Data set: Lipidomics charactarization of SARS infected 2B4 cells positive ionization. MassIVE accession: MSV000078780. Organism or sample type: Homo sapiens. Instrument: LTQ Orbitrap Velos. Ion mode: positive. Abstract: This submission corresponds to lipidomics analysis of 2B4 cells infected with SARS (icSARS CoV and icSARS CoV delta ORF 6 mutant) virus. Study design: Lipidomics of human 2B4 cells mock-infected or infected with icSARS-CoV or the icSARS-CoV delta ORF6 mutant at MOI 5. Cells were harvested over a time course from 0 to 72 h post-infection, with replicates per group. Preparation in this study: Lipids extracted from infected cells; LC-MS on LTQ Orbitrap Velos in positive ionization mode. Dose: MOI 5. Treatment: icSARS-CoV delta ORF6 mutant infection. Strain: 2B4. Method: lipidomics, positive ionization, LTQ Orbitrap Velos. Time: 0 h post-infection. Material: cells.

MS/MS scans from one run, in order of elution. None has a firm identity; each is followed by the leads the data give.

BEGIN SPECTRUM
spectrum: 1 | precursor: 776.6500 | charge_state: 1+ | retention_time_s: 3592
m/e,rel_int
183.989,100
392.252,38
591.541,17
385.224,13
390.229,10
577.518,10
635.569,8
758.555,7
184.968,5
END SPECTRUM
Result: Tentative composition C44H91NO7P+. A better scan would help confirm this.

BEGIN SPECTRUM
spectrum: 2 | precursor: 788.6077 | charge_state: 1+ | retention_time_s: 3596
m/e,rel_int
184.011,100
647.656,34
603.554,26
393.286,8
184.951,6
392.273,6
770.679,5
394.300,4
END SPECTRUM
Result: Tentatively the lipid PC 36:1 (C44H86NO8P, [M+H]+). A better scan would help confirm this. Estimated probability 0.66.

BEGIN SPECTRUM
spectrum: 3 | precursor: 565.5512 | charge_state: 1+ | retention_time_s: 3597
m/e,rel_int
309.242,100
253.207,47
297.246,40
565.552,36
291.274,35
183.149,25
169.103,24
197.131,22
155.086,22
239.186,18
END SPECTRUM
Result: Tentative composition C37H73O3+. This ion alone may not settle the call.

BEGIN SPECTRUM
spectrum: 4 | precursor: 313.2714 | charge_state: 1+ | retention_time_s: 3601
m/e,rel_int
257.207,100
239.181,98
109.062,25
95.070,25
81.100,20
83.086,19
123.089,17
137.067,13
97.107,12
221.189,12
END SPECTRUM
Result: Ion formula C19H37O3+; adduct and structure open. A better scan would help confirm this. Much of the strong signal is not assigned to this ion.

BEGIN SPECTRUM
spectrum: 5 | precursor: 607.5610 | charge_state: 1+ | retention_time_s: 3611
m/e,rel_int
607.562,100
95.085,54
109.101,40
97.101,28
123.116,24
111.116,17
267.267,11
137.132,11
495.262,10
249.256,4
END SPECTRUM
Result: Ion formula C39H75O4+; adduct and structure open. Class: Glycerolipids. Estimated probability 1.00.
Peak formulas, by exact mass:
  m/z 95.085 C7H11+
  m/z 97.101 C7H13+
  m/z 109.101 C8H13+
  m/z 111.116 C8H15+
  m/z 123.116 C9H15+
  m/z 137.132 C10H17+
  m/z 249.256 C18H33+
  m/z 267.267 C18H35O+
  m/z 607.562 C39H75O4+ precursor

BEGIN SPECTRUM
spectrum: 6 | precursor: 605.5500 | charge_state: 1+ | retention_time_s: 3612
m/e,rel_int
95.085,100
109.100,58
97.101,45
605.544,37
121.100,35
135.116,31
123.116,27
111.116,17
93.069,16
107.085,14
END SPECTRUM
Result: Low-mass fragments fit 135.116 C10H15+, 123.116 C9H15+, 121.100 C9H13+, 111.116 C8H15+, 109.100 C8H13+, 107.085 C8H11+, 97.101 C7H13+, 95.085 C7H11+, 93.069 C7H9+.

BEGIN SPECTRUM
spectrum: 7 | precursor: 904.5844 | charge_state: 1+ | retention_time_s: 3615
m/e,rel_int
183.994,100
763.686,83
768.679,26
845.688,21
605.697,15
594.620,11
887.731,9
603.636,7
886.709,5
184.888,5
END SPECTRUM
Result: Tentative composition C47H87NO13P+. Much of the strong signal is not assigned to this ion.

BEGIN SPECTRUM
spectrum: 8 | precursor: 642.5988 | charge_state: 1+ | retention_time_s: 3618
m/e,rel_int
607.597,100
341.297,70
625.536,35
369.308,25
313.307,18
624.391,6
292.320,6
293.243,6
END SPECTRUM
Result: Tentative composition C39H80NO5+. A better scan would help confirm this. Much of the strong signal is not assigned to this ion.

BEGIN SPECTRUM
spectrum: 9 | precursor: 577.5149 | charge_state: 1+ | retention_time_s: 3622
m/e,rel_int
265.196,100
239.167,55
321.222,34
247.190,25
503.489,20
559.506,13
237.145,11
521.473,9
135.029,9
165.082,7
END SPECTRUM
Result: Ion formula C37H69O4+; adduct and structure open. A better scan would help confirm this.

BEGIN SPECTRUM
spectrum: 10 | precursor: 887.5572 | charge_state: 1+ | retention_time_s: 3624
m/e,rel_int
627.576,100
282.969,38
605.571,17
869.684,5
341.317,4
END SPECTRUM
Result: Tentative composition C47H84O13P+. A better scan would help confirm this.

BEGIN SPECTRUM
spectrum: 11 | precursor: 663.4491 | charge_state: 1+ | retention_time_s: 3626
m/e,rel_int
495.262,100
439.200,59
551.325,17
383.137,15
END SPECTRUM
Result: Likely Tris(2,4-di-tert-butylphenyl)phosphate, CC(C)(C)c1ccc(OP(=O)(Oc2ccc(C(C)(C)C)cc2C(C)(C)C)Oc2ccc(C(C)(C)C)cc2C(C)(C)C)c(C(C)(C)C)c1 or a close isomer (C42H63O4P, [M+H]+). Class: Organic phosphoric acids and derivatives. Estimated probability 0.83.
Chance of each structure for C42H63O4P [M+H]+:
  Tris(2,4-di-tert-butylphenyl)phosphate, CC(C)(C)c1ccc(OP(=O)(Oc2ccc(C(C)(C)C)cc2C(C)(C)C)Oc2ccc(C(C)(C)C)cc2C(C)(C)C)c(C(C)(C)C)c1 0.43
  tris(3,5-ditert-butylphenyl) phosphate, CC(C)(C)c1cc(OP(=O)(Oc2cc(C(C)(C)C)cc(C(C)(C)C)c2)Oc2cc(C(C)(C)C)cc(C(C)(C)C)c2)cc(C(C)(C)C)c1 0.03
  none of these 0.54
Peak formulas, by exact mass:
  m/z 383.137 C22H24O4P+
  m/z 439.200 C26H32O4P+
  m/z 495.262 C30H40O4P+ loss of C12H24
  m/z 551.325 C34H48O4P+ loss of C8H16

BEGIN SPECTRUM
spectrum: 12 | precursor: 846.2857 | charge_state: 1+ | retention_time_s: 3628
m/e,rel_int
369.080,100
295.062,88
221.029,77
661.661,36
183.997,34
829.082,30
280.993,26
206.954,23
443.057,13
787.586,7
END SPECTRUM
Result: Likely siloxane background ion. A better scan would help confirm this. Estimated probability 0.93.

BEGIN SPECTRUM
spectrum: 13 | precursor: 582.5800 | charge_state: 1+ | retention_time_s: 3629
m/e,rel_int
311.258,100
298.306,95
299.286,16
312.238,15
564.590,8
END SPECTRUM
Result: Ion formula C37H76NO3+; adduct and structure open. A better scan would help confirm this.

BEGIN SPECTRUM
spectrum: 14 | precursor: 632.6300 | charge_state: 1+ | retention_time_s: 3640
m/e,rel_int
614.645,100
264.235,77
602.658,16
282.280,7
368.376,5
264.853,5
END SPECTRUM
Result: Ion formula C42H82NO2+; adduct and structure open. A better scan would help confirm this. Much of the strong signal is not assigned to this ion.

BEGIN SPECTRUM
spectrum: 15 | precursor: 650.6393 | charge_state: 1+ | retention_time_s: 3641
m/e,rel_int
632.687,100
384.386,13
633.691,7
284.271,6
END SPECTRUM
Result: Tentative composition C42H84NO3+. A better scan would help confirm this.

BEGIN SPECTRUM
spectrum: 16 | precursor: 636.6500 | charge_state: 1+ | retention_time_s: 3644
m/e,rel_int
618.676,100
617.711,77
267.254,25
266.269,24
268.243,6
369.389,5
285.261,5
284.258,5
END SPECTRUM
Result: Tentative composition C42H84NO2+. What was isolated is the M+2 isotope of that ion.

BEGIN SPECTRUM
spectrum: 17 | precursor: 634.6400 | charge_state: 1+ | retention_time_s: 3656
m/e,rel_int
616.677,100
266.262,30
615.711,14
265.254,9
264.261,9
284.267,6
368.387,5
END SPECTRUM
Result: Likely inorganic or metal-containing ion. A better scan would help confirm this. Estimated probability 0.78.

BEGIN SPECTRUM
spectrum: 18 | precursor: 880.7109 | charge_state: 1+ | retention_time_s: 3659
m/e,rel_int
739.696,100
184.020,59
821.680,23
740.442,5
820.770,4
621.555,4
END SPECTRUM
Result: Tentative composition C52H99NO7P+. A better scan would help confirm this.

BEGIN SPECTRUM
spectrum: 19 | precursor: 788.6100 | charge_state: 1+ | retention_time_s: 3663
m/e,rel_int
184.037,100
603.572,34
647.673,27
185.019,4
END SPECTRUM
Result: Tentative composition C44H87NO8P+. Estimated probability 0.58.
Peak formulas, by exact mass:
  m/z 184.037 C4H11NO5P+
  m/z 185.019 C4H10O6P+
  m/z 603.572 C43H73N+•

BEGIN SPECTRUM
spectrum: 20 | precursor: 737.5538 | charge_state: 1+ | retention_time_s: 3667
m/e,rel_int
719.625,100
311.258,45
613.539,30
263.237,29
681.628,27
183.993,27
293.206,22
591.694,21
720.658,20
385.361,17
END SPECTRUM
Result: Tentative composition C42H78N2O6P+. A better scan would help confirm this.

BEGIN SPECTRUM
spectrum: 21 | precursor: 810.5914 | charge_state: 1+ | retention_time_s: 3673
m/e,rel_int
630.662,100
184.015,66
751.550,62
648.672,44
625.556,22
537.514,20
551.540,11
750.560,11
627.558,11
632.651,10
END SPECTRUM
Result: Tentative composition C46H85NO8P+. A better scan would help confirm this.

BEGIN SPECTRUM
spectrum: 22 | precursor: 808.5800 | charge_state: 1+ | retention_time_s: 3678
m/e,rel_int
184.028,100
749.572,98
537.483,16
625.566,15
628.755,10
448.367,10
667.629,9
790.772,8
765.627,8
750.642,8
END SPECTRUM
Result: Tentative composition C46H83NO8P+. Estimated probability 0.56.
Peak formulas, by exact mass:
  m/z 184.028 C8H9O3P+•
  m/z 537.483 C34H65O4+
  m/z 625.566 C39H78O3P+ loss of C7H5NO5

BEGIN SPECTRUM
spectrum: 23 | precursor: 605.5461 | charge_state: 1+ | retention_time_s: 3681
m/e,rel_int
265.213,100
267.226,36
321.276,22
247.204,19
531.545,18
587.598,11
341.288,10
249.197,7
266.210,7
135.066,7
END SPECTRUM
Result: Ion formula C39H73O4+; adduct and structure open. A better scan would help confirm this.

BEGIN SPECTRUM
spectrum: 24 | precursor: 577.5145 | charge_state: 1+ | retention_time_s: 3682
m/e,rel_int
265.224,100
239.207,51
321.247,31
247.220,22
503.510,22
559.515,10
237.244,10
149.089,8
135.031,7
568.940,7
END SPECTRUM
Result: Ion formula C37H69O4+; adduct and structure open. A better scan would help confirm this.

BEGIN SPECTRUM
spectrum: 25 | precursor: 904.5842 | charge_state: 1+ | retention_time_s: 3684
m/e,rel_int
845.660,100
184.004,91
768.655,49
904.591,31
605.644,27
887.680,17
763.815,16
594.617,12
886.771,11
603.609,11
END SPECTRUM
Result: Tentative composition C47H87NO13P+. Much of the strong signal is not assigned to this ion.

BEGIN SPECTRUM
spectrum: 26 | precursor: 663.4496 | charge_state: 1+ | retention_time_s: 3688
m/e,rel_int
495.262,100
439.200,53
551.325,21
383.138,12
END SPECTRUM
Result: Likely Tris(2,4-di-tert-butylphenyl)phosphate, CC(C)(C)c1ccc(OP(=O)(Oc2ccc(C(C)(C)C)cc2C(C)(C)C)Oc2ccc(C(C)(C)C)cc2C(C)(C)C)c(C(C)(C)C)c1 or a close isomer (C42H63O4P, [M+H]+). Class: Organic phosphoric acids and derivatives. Estimated probability 0.83.
Chance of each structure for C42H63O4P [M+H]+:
  Tris(2,4-di-tert-butylphenyl)phosphate, CC(C)(C)c1ccc(OP(=O)(Oc2ccc(C(C)(C)C)cc2C(C)(C)C)Oc2ccc(C(C)(C)C)cc2C(C)(C)C)c(C(C)(C)C)c1 0.43
  tris(3,5-ditert-butylphenyl) phosphate, CC(C)(C)c1cc(OP(=O)(Oc2cc(C(C)(C)C)cc(C(C)(C)C)c2)Oc2cc(C(C)(C)C)cc(C(C)(C)C)c2)cc(C(C)(C)C)c1 0.03
  none of these 0.54
Peak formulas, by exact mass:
  m/z 383.138 C22H24O4P+
  m/z 439.200 C26H32O4P+
  m/z 495.262 C30H40O4P+ loss of C12H24
  m/z 551.325 C34H48O4P+ loss of C8H16

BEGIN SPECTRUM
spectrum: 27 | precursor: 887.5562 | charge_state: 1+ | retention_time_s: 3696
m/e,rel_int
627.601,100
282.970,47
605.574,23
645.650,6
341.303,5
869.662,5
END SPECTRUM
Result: Ion C47H84O13P+, likely [M+H]+ of C47H83O13P; structure open. A better scan would help confirm this. Estimated probability 0.78.
Peak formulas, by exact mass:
  m/z 341.303 C21H41O3+
  m/z 627.601 C43H79O2+

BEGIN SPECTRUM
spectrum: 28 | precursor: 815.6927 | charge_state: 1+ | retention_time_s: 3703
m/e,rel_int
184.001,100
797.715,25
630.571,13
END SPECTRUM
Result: Tentative composition C47H96N2O6P+. A better scan would help confirm this.

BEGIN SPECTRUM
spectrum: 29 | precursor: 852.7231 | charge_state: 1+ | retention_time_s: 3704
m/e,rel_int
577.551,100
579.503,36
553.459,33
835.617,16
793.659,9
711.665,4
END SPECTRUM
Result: Tentative composition C51H98NO8+.
Peak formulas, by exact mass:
  m/z 577.551 C38H73O3+

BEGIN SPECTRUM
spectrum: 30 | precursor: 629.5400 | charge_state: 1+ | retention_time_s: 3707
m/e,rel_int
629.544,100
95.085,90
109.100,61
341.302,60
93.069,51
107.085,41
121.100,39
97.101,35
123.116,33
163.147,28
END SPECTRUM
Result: Candidate ion formulas, none certain: C36H73N2O6+ (score 0.40, explains 96%). Low-mass fragments fit 163.147 C12H19+, 123.116 C9H15+, 121.100 C9H13+, 109.100 C8H13+, 107.085 C8H11+, 97.101 C7H13+, 95.085 C7H11+, 93.069 C7H9+.
